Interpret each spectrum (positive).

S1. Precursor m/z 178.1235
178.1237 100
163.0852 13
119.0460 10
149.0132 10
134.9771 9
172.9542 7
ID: The ion is C11H16NO+. A better scan would help confirm this. RT 3.7 min.

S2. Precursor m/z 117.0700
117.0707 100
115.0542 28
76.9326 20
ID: The ion is C9H9+. A better scan would help confirm this. RT 2.8 min.

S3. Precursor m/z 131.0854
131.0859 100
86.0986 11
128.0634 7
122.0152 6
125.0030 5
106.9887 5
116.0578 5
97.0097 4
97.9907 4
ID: The ion is C10H11+. A better scan would help confirm this. RT 3.2 min.

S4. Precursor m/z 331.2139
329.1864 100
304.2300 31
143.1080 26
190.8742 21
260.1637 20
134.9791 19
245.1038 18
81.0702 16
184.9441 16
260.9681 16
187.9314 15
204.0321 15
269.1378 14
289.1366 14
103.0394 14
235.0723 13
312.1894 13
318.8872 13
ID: Small ions: 103.0394 C4H7O3+, 81.0702 C6H9+. No confident formula. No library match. RT 3.3 min.

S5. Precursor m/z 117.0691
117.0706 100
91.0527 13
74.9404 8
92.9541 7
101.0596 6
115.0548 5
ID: The ion is C9H9+. A better scan would help confirm this. RT 3.6 min.

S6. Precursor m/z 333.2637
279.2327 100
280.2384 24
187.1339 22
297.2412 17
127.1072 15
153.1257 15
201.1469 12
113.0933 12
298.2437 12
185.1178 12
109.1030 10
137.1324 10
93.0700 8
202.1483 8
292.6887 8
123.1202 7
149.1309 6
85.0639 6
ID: Losses from the precursor: 2 H2O to 297.2412, 3 H2O to 279.2327. Peaks explained: 297.2412 C18H33O3+, 279.2327 C18H31O2+. C18H37O5+; most likely C18H36O5 as [M+H]+. No structure assigned. Likely class: Fatty Acyls. Estimated probability 0.74. RT 4.7 min.
Chance of each structure for C18H36O5 [M+H]+: 14% Isophloionolic acid, O=C(O)CCCCCCCC(O)C(O)CCCCCCCCO | 5% 9,10,12-trihydroxyoctadecanoic acid, CCCCCCC(O)CC(O)C(O)CCCCCCCC(=O)O | 4% 9,10,13-trihydroxystearic acid, CCCCCC(O)CCC(O)C(O)CCCCCCCC(=O)O | 77% other

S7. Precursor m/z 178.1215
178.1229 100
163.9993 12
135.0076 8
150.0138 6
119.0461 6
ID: The ion is C11H16NO+. A better scan would help confirm this. RT 4.2 min.

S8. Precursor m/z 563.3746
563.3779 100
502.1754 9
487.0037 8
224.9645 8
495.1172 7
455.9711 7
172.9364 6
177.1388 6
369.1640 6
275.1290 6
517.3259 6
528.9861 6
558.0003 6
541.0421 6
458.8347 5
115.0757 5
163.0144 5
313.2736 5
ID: Ion formula probably C27H56NaO10+. This ion alone may not settle the call. RT 4.7 min.

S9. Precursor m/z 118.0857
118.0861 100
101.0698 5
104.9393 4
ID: Ion formula probably C5H12NO2+. A better scan would help confirm this. RT 2.3 min.

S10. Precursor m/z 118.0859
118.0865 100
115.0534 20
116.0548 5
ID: Ion formula probably C5H12NO2+. A better scan would help confirm this. RT 2.7 min.

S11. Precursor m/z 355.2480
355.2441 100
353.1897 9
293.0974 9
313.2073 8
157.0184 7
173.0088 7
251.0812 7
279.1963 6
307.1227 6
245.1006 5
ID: Ion formula probably C18H36NaO5+. This ion alone may not settle the call. RT 4.8 min.

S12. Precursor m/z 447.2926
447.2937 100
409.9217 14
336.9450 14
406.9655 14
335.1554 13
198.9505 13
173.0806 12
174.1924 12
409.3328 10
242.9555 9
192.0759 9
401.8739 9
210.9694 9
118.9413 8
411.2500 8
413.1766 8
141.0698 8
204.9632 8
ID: Ion formula probably C21H44NaO8+. This ion alone may not settle the call. RT 4.0 min.

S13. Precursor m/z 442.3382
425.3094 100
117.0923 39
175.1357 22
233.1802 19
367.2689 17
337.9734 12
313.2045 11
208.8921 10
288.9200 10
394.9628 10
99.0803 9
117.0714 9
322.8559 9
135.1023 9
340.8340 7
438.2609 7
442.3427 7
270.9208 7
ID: Losses from the precursor: NH3 to 425.3094. Fragment formulas: 425.3094 C21H45O8+, 367.2689 C18H39O7+, 135.1023 C6H15O3+, 99.0803 C6H11O+. Ion formula probably C21H48NO8+. Estimated probability 0.58. RT 4.0 min.

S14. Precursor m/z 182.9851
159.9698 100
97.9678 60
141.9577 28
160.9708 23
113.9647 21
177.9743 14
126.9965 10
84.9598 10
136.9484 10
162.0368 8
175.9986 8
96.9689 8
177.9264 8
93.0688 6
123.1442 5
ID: Likely inorganic or metal-containing ion. Estimated probability 0.80. RT 0.9 min.

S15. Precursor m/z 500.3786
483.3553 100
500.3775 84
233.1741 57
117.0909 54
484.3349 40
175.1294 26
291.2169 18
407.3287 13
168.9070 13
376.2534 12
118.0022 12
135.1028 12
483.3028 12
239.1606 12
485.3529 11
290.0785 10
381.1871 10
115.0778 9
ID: Fragment formulas: 233.1741 C12H25O4+, 117.0909 C6H13O2+. Ion formula probably C24H54NO9+. RT 4.4 min.

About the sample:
Acquired on: maXis
Study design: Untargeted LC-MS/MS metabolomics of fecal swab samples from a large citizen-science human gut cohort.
Run type: blank
Project: AmericanGut3K dataset
MassIVE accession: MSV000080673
